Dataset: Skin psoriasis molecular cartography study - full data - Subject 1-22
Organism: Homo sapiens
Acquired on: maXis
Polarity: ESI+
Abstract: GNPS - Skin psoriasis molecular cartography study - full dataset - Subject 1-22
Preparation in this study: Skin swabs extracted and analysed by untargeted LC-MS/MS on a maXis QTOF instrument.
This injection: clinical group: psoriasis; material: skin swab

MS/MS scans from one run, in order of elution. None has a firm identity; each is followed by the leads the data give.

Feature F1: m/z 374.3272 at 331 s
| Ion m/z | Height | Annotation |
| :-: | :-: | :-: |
| 374.3278 | 100 | C21H44NO4+ precursor |
| 255.2327 | 95 | C16H31O2+ |
| 256.2341 | 20 |  |
| 237.1145 | 8 |  |
| 257.2357 | 3 |  |
| 226.1032 | 2 |  |
| 343.1371 | 2 |  |
| 231.2148 | 2 |  |
Result: Tentatively bis(2-hydroxyethyl)-methyl-(2-tetradecanoyloxyethyl)azanium, CCCCCCCCCCCCCC(=O)OCC[N+](C)(CCO)CCO or a related isomer (C21H44NO4, [M]+). (p = 0.57).
Structure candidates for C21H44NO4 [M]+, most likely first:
bis(2-hydroxyethyl)-methyl-(2-tetradecanoyloxyethyl)azanium, CCCCCCCCCCCCCC(=O)OCC[N+](C)(CCO)CCO 57%
not listed 43%

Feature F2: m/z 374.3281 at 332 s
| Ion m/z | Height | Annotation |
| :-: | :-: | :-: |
| 255.2312 | 100 | C16H31O2+ |
| 374.3271 | 59 | C21H44NO4+ precursor |
| 256.2388 | 10 |  |
| 237.1080 | 3 |  |
| 214.1451 | 2 |  |
Result: [M]+ of C21H44NO4; probably bis(2-hydroxyethyl)-methyl-(2-tetradecanoyloxyethyl)azanium, CCCCCCCCCCCCCC(=O)OCC[N+](C)(CCO)CCO or a near isomer. (p = 0.73).
Structure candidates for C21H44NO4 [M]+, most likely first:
bis(2-hydroxyethyl)-methyl-(2-tetradecanoyloxyethyl)azanium, CCCCCCCCCCCCCC(=O)OCC[N+](C)(CCO)CCO 73%
not listed 27%

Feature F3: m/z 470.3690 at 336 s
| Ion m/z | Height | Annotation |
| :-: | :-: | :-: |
| 453.3391 | 100 | C23H49O8+ (loss of NH3) |
| 470.3685 | 50 | C23H52NO8+ precursor |
| 133.0826 | 26 |  |
| 454.3455 | 16 |  |
| 177.1149 | 11 | C11H15NO+• |
| 259.2231 | 10 |  |
| 327.2039 | 9 |  |
| 301.2206 | 9 |  |
| 117.0918 | 7 | C6H13O2+ |
| 239.1557 | 7 |  |
| 243.1259 | 7 |  |
| 175.0983 | 7 |  |
| 188.1505 | 7 |  |
| 251.1987 | 7 | C16H27O2+ |
| 135.0906 | 6 |  |
| 351.0255 | 6 |  |
| 263.1772 | 6 |  |
| 277.0933 | 6 |  |
| 394.1672 | 6 |  |
| 435.3275 | 6 |  |
| 193.0681 | 5 |  |
| 237.1689 | 5 | C11H25O5+ |
Result: Likely formula C23H48O8 ([M+NH4]+, ion C23H52NO8+). This scan alone may not settle the call. (p = 0.90).
Structure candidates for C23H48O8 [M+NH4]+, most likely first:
CCCCCCCCCOCCOCCOCCOCCOCCOCCOCCO 43%
not listed 57%

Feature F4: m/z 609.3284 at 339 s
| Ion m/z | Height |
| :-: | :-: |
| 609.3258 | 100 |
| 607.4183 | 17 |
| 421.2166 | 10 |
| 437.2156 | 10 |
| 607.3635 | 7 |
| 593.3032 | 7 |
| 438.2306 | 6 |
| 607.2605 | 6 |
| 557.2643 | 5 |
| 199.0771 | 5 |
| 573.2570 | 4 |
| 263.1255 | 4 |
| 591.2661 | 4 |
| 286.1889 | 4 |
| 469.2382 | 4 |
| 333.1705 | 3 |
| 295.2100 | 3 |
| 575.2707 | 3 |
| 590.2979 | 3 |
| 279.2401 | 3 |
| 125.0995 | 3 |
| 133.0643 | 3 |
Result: Ion formula probably C30H50NaO11+. This ion alone may not settle the call.

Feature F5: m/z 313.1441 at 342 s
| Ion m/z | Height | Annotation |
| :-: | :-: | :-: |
| 295.1345 | 100 | C19H19O3+ (loss of H2O) |
| 241.0865 | 44 | C15H13O3+ (loss of C4H8O) |
| 277.1256 | 37 |  |
| 296.1352 | 22 |  |
| 294.2141 | 20 |  |
| 99.0452 | 18 | C5H7O2+ |
| 297.2463 | 17 |  |
| 221.0574 | 13 |  |
| 279.2477 | 13 |  |
| 293.2122 | 11 |  |
| 95.0496 | 10 | C6H7O+ |
| 237.0914 | 10 | C16H13O2+ (loss of C3H8O2) |
| 85.1009 | 10 | C6H13+ |
| 132.0573 | 10 |  |
| 124.0475 | 9 |  |
| 144.0968 | 9 |  |
| 267.1008 | 9 | C17H15O3+ (loss of C2H6O) |
| 159.0795 | 8 | C11H11O+ |
| 199.1148 | 8 |  |
| 133.0606 | 8 |  |
| 145.1044 | 8 |  |
| 195.0782 | 8 |  |
Result: Ion formula probably C19H21O4+. (p = 0.87)

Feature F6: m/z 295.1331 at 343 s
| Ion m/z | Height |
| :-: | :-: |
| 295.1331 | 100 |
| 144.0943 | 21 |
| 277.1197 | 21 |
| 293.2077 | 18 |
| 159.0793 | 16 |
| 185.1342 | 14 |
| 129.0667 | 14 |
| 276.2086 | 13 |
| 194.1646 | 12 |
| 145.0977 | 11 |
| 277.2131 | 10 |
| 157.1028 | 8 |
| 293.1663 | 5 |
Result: Composition C19H19O3+; not identified further. This ion alone may not settle the call.

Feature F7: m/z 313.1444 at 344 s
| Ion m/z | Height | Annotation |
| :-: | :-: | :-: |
| 295.1341 | 100 | C19H19O3+ (loss of H2O) |
| 241.0900 | 29 |  |
| 296.1436 | 23 |  |
| 277.1191 | 12 |  |
| 95.0496 | 11 | C6H7O+ |
| 296.2950 | 9 |  |
| 134.0709 | 9 |  |
| 278.1312 | 8 |  |
| 279.2308 | 6 |  |
| 85.1026 | 5 |  |
| 242.0920 | 5 |  |
| 123.1166 | 5 | C9H15+ |
| 153.0959 | 5 |  |
| 211.1402 | 4 |  |
| 276.2021 | 4 |  |
| 286.1487 | 4 |  |
| 86.1033 | 4 |  |
| 159.0036 | 4 |  |
| 129.0705 | 4 | C10H9+ |
| 222.0936 | 4 |  |
| 293.2123 | 4 |  |
| 153.0590 | 4 |  |
Result: Ion formula probably C19H21O4+. (p = 0.83)

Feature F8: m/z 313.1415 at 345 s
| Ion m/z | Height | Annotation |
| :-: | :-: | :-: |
| 295.1348 | 100 | C19H19O3+ (loss of H2O) |
| 296.1382 | 31 |  |
| 145.0976 | 13 |  |
| 241.0851 | 12 | C15H13O3+ (loss of C4H8O) |
| 144.0900 | 9 |  |
| 295.2247 | 9 |  |
| 313.1388 | 8 |  |
| 222.2256 | 7 |  |
| 119.0854 | 6 | C9H11+ |
| 159.0783 | 6 |  |
| 277.1134 | 6 |  |
| 275.2083 | 6 |  |
| 296.2909 | 6 |  |
| 243.1223 | 5 |  |
| 153.0932 | 5 |  |
| 142.9946 | 4 |  |
| 143.0828 | 4 |  |
| 183.1574 | 4 |  |
| 248.0842 | 4 |  |
| 251.0973 | 4 |  |
| 282.2862 | 4 |  |
| 287.1587 | 4 |  |
Result: Ion formula probably C19H21O4+. This scan alone may not settle the call. (p = 0.81)

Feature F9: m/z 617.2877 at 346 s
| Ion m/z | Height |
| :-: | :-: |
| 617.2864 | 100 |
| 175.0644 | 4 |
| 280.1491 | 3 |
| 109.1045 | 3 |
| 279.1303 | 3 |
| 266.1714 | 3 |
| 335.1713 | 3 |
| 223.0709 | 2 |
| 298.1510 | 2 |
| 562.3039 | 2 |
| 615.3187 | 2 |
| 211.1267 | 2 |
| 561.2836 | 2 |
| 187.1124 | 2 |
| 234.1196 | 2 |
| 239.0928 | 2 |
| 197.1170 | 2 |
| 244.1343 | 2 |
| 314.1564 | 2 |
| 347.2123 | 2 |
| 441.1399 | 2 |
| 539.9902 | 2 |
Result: Ion formula probably C38H42NaO6+. This ion alone may not settle the call.

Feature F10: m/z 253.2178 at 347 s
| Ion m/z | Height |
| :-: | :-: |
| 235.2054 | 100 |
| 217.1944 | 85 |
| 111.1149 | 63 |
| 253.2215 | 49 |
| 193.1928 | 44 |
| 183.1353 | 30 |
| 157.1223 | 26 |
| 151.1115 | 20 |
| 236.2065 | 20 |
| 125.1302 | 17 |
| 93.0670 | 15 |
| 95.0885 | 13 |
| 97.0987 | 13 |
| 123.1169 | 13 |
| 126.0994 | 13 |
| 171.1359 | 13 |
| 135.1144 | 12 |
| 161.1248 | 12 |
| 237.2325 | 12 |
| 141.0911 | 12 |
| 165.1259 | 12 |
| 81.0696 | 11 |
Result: Composition C16H29O2+; not identified further. This scan alone may not settle the call.

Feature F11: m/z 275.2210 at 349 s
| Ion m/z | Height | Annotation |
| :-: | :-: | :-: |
| 257.2124 | 100 | C15H29O3+ (loss of H2O) |
| 183.1738 | 76 | C12H23O+ (loss of C3H8O3) |
| 184.1810 | 16 |  |
| 258.2148 | 13 |  |
| 81.0724 | 12 |  |
| 123.1153 | 12 |  |
| 147.1155 | 9 | C11H15+ |
| 83.0837 | 9 |  |
| 229.1613 | 9 |  |
| 89.0624 | 9 |  |
| 235.1998 | 9 |  |
| 273.2138 | 7 |  |
| 185.1744 | 6 |  |
| 247.0832 | 6 |  |
| 195.0625 | 6 |  |
| 237.2265 | 5 |  |
| 163.0751 | 4 |  |
Result: Likely the lipid MG 12:0 (C15H30O4, [M+H]+). This scan alone may not settle the call. (p = 0.74)

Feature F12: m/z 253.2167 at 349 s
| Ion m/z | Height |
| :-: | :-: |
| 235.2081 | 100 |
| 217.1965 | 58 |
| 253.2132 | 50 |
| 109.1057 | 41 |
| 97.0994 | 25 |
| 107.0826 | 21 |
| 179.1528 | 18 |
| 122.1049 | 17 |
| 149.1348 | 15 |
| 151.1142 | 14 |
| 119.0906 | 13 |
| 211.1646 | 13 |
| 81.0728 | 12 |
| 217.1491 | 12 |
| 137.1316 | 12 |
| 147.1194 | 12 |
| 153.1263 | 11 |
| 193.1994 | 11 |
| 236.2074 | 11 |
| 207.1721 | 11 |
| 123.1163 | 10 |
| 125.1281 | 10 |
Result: Losses from the precursor: 2 H2O to 217.1965. Fragments with one fitting formula: 123.1163 C9H15+.

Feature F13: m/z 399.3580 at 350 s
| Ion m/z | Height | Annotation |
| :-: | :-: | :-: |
| 296.2947 | 100 | C19H38NO+ |
| 399.3581 | 22 | C23H47N2O3+ precursor |
| 297.2999 | 21 |  |
Result: [M+H]+ of C23H46N2O3; probably pendecamaine, CCCCCCCCCCCCCCCC(=O)NCCC[N+](C)(C)CC(=O)[O-] or a near isomer. Class: Carboxylic acids and derivatives. (p = 0.80).
Structure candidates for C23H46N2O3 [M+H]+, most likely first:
pendecamaine, CCCCCCCCCCCCCCCC(=O)NCCC[N+](C)(C)CC(=O)[O-] 80%
not listed 20%

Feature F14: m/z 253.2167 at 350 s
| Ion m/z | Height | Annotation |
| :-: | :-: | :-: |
| 235.2064 | 100 | C16H27O+ (loss of H2O) |
| 217.1946 | 60 | C16H25+ (loss of 2 H2O) |
| 97.1011 | 35 | C7H13+ |
| 133.1019 | 31 | C10H13+ |
| 157.1188 | 28 |  |
| 141.0944 | 23 |  |
| 121.1056 | 21 |  |
| 167.1464 | 21 |  |
| 137.0943 | 20 |  |
| 153.1301 | 19 |  |
| 137.1268 | 17 |  |
| 211.1694 | 17 | C13H23O2+ (loss of C3H6) |
| 179.1427 | 14 | C12H19O+ (loss of C4H10O) |
| 169.1289 | 14 |  |
| 154.9136 | 14 |  |
| 193.1897 | 14 |  |
| 119.0856 | 13 | C9H11+ |
| 123.0813 | 13 | C8H11O+ |
| 171.1333 | 13 |  |
| 236.2022 | 11 |  |
| 97.0603 | 10 |  |
| 253.2167 | 10 | C16H29O2+ precursor |
Result: Likely formula C16H28O2 ([M+H]+, ion C16H29O2+). (p = 0.83)

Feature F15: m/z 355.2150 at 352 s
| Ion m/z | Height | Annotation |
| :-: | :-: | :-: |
| 107.0702 | 100 | C4H11O3+ |
| 245.2253 | 46 |  |
| 263.2357 | 16 |  |
| 187.0280 | 15 | C4H11O6S+ |
| 275.2592 | 15 | C16H35O3+ (loss of SO3) |
| 89.0568 | 14 |  |
| 264.2419 | 10 |  |
| 296.2922 | 10 |  |
| 108.0764 | 10 |  |
| 95.0843 | 8 | C7H11+ |
| 236.2435 | 8 |  |
| 331.2975 | 8 |  |
| 337.2707 | 8 |  |
| 105.0722 | 7 | C5H13S+ |
| 276.2650 | 6 |  |
| 97.0645 | 6 | C6H9O+ |
| 265.2375 | 6 |  |
| 162.1348 | 6 |  |
| 175.1412 | 6 |  |
| 161.1368 | 5 | C9H21S+ |
| 165.1702 | 5 |  |
| 181.0239 | 5 |  |
Result: Ion formula probably C16H35O6S+. (p = 0.62).
Structure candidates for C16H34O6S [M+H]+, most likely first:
2-(2-dodecoxyethoxy)ethyl hydrogen sulfate, CCCCCCCCCCCCOCCOCCOS(=O)(=O)O 43%
dodecyl 2-(2-hydroxyethoxy)ethyl sulfate, CCCCCCCCCCCCOS(=O)(=O)OCCOCCO 9%
not listed 48%

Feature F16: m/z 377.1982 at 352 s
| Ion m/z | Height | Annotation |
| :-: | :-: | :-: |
| 297.2413 | 100 | C16H34NaO3+ (loss of SO3) |
| 298.2422 | 17 |  |
| 239.1493 | 8 | C10H23O6+ |
| 279.1578 | 7 |  |
| 245.0703 | 6 |  |
| 359.2408 | 5 |  |
| 301.1429 | 5 | C13H26NaO4S+ (loss of C3H8O2) |
| 201.0400 | 5 |  |
| 205.1192 | 5 |  |
| 193.1537 | 4 |  |
| 217.0736 | 3 |  |
| 283.0922 | 2 |  |
Result: Tentatively 2-(2-dodecoxyethoxy)ethyl hydrogen sulfate, CCCCCCCCCCCCOCCOCCOS(=O)(=O)O or a related isomer (C16H34O6S, [M+Na]+). (p = 0.56).
Structure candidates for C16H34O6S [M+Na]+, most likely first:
2-(2-dodecoxyethoxy)ethyl hydrogen sulfate, CCCCCCCCCCCCOCCOCCOS(=O)(=O)O 56%
not listed 44%

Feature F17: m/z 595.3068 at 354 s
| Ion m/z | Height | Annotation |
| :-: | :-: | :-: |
| 559.2857 | 100 | C38H39O4+ (loss of 2 H2O) |
| 560.2888 | 44 |  |
| 577.2936 | 39 | C38H41O5+ (loss of H2O) |
| 578.2977 | 18 |  |
| 385.1797 | 12 | C26H25O3+ |
| 383.1631 | 10 | C26H23O3+ |
| 187.1123 | 9 | C13H15O+ |
| 561.2911 | 9 |  |
| 384.1679 | 8 |  |
| 517.2404 | 6 | C35H33O4+ (loss of C3H10O2) |
| 279.1382 | 4 | C19H19O2+ |
| 386.1823 | 4 |  |
| 343.1326 | 4 |  |
| 197.0616 | 3 |  |
| 237.0902 | 3 |  |
| 579.3069 | 3 |  |
| 489.2029 | 3 |  |
| 477.2095 | 3 |  |
| 371.1611 | 3 |  |
| 223.0745 | 2 |  |
| 541.2711 | 2 |  |
| 341.1144 | 2 |  |
Result: Ion formula probably C38H43O6+. This scan alone may not settle the call. (p = 0.75)

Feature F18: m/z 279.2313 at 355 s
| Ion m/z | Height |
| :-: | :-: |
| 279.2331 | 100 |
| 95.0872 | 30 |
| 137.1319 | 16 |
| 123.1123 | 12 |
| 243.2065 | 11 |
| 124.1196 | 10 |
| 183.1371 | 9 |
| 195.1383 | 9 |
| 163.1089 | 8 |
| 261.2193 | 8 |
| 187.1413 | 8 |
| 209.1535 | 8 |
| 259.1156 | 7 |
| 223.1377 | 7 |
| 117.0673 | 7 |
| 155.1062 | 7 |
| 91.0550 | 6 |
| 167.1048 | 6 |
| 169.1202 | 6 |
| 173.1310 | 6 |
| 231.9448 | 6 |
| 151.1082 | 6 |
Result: Composition C18H31O2+; not identified further.

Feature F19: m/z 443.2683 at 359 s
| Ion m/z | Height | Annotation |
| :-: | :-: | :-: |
| 363.3109 | 100 | C20H43O5+ (loss of SO3) |
| 364.3152 | 17 |  |
| 195.1243 | 14 |  |
| 133.0851 | 6 | C6H13O3+ |
| 365.3205 | 3 |  |
Result: Ion formula probably C20H43O8S+. This scan alone may not settle the call. (p = 0.65).
Structure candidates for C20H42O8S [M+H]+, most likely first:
CCCCCCCCCCCCOCCOCCOCCOCCOS(=O)(=O)O 40%
not listed 60%

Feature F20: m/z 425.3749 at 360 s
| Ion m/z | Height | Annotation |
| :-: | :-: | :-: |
| 322.3120 | 100 | C21H40NO+ |
| 323.3132 | 24 |  |
| 425.3745 | 16 | C25H49N2O3+ precursor |
| 324.3183 | 4 |  |
Result: Tentatively CCCCCCCCC=CCCCCCCCC(=O)NCCC[N+](C)(C)CC(=O)[O-] or a related isomer (C25H48N2O3, [M+H]+). (p = 0.69).
Structure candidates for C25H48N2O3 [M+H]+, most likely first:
CCCCCCCCC=CCCCCCCCC(=O)NCCC[N+](C)(C)CC(=O)[O-] 69%
not listed 31%

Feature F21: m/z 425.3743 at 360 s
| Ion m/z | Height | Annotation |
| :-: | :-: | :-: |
| 322.3103 | 100 | C21H40NO+ |
| 425.3763 | 27 | C25H49N2O3+ precursor |
| 323.3149 | 26 |  |
| 324.3161 | 3 |  |
Result: Tentatively CCCCCCCCC=CCCCCCCCC(=O)NCCC[N+](C)(C)CC(=O)[O-] or a related isomer (C25H48N2O3, [M+H]+). (p = 0.69).
Structure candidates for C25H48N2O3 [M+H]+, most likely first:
CCCCCCCCC=CCCCCCCCC(=O)NCCC[N+](C)(C)CC(=O)[O-] 69%
not listed 31%

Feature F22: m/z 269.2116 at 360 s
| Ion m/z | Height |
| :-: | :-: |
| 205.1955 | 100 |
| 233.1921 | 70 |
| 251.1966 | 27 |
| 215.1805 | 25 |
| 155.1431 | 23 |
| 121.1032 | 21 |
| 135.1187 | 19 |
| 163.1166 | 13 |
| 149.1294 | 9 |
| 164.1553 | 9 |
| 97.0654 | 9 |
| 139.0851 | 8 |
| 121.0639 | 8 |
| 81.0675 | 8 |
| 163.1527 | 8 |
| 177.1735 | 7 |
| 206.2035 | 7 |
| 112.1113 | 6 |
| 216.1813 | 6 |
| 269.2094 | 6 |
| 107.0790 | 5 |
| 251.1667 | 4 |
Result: Composition C16H29O3+; not identified further.
